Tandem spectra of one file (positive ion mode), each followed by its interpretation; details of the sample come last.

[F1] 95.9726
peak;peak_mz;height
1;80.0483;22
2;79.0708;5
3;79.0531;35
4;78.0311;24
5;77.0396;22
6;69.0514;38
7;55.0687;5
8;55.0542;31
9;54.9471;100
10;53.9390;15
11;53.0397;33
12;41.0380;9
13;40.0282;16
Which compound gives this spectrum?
No confident formula. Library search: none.

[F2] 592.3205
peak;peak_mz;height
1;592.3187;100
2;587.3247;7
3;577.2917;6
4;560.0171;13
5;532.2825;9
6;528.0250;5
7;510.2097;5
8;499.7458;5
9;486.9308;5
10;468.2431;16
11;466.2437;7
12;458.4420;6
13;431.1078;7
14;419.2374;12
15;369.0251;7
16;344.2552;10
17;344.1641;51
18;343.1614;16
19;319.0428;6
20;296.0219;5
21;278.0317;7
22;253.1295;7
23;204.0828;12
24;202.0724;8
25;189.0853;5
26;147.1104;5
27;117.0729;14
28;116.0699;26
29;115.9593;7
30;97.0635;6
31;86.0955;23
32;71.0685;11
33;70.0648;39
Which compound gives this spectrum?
Small ions: 116.0699 C5H10NO2+, 86.0955 C5H12N+, 70.0648 C4H8N+. No confident formula. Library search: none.

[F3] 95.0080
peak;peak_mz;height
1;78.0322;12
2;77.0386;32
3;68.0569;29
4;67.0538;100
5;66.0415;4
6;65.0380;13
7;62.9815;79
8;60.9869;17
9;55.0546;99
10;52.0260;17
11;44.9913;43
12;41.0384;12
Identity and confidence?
Mass differences fit CH4O to 62.9815. No confident formula. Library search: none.

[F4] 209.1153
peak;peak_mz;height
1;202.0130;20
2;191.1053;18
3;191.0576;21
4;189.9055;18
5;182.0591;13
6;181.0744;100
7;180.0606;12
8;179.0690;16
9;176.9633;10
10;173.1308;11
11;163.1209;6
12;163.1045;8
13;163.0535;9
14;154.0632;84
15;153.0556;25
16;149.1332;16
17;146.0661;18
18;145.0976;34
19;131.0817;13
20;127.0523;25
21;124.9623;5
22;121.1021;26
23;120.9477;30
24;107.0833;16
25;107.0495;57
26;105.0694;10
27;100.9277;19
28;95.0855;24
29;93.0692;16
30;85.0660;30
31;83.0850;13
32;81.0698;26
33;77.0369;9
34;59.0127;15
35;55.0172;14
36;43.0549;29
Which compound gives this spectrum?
Mass differences fit H2O to 191.1053. Small ions: 105.0694 C8H9+, 95.0855 C7H11+, 93.0692 C7H9+, 83.0850 C6H11+, 81.0698 C6H9+, 59.0127 C2H3O2+, 55.0172 C3H3O+, 43.0549 C3H7+. No confident formula. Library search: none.

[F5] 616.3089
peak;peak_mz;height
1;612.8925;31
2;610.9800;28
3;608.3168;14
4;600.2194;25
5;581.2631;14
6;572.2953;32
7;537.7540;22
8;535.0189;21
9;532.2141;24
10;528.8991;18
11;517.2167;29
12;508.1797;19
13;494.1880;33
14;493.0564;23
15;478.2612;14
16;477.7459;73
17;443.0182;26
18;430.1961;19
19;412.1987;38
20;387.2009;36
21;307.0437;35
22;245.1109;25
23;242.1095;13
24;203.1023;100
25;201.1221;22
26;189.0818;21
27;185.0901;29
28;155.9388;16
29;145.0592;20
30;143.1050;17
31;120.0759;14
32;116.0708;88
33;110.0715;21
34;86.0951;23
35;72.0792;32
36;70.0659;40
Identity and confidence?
Small ions: 116.0708 C5H10NO2+, 86.0951 C5H12N+, 70.0659 C4H8N+. No confident formula. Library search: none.

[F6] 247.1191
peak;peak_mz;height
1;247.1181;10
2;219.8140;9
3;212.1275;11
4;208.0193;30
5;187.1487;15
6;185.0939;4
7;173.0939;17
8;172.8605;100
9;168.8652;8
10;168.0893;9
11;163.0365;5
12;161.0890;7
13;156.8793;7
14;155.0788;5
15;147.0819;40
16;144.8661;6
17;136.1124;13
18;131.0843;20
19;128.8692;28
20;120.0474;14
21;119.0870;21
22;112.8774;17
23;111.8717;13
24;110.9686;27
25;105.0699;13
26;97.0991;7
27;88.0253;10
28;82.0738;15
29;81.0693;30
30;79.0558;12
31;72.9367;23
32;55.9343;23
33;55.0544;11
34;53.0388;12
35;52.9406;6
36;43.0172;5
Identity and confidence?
Small ions: 136.1124 C9H14N+, 105.0699 C8H9+, 81.0693 C6H9+, 55.0544 C4H7+, 53.0388 C4H5+, 43.0172 C2H3O+. No confident formula. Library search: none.

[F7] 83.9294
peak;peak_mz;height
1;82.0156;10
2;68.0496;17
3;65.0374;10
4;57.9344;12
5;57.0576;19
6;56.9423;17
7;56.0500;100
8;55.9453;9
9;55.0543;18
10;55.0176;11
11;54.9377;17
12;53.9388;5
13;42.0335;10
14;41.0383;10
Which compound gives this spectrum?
No confident formula. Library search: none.

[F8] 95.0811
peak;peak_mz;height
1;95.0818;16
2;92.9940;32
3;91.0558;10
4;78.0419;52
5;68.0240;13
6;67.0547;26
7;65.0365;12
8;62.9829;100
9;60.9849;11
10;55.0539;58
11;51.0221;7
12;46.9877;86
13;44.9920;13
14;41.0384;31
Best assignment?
No confident formula. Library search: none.

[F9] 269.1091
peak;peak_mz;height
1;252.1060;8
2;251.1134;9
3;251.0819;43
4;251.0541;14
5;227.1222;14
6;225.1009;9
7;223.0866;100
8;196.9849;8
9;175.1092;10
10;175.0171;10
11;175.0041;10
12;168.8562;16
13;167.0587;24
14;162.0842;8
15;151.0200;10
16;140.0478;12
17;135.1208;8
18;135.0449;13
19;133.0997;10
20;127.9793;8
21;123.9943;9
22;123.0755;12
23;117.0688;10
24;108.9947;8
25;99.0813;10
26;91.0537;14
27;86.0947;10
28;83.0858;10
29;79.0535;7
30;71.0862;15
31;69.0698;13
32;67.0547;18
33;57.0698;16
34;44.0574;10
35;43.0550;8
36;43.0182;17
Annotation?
Small ions: 91.0537 C7H7+, 83.0858 C6H11+, 69.0698 C5H9+, 67.0547 C5H7+, 57.0698 C4H9+, 43.0550 C3H7+, 43.0182 C2H3O+. No confident formula. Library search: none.

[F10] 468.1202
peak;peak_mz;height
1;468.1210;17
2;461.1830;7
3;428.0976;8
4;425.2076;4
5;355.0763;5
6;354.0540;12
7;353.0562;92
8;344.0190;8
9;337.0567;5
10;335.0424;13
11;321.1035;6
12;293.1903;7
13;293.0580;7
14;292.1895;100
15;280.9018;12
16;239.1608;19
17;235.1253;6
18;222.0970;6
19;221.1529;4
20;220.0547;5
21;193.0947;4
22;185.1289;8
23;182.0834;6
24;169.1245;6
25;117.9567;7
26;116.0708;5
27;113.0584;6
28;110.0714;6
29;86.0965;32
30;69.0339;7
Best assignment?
Small ions: 116.0708 C5H10NO2+, 86.0965 C5H12N+, 69.0339 C4H5O+. No confident formula. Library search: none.

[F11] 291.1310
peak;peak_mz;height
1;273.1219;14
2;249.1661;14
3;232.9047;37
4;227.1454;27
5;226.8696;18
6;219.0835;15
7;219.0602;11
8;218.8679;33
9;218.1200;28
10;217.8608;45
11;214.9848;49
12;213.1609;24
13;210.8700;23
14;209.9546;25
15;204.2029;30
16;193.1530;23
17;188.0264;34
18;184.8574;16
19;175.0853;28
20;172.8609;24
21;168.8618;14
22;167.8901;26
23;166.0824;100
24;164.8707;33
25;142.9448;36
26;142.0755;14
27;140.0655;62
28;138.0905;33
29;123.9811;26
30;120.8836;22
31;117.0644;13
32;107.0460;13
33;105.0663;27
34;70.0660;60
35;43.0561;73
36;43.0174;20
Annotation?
Mass differences fit H3PO4 to 193.1530. Small ions: 70.0660 C4H8N+, 43.0174 C2H3O+. No confident formula. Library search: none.

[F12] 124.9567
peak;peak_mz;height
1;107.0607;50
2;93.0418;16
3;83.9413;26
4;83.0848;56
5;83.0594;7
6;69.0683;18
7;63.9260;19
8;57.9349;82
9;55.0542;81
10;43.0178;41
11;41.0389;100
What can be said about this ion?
No confident formula. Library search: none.

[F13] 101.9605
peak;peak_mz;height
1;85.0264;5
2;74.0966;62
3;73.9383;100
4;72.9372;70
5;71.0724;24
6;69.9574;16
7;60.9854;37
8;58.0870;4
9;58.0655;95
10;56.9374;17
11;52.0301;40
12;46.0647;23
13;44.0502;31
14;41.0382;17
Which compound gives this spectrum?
No confident formula. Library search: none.

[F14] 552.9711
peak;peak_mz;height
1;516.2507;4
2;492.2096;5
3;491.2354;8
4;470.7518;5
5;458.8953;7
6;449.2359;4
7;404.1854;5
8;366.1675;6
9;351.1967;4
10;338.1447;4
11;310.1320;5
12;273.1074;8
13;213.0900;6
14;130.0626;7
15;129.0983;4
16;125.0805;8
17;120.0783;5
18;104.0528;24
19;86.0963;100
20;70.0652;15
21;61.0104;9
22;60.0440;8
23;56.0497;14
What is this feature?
Small ions: 86.0963 C5H12N+, 70.0652 C4H8N+, 60.0440 C2H6NO+, 56.0497 C3H6N+. No confident formula. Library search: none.

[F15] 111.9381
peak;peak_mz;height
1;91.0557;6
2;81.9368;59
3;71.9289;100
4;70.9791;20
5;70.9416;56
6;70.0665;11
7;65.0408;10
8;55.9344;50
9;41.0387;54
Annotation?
Likely inorganic or metal-containing ion.

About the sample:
Sample origin: Homo sapiens
Instrument: 6545 Q-TOF LC/MS
Data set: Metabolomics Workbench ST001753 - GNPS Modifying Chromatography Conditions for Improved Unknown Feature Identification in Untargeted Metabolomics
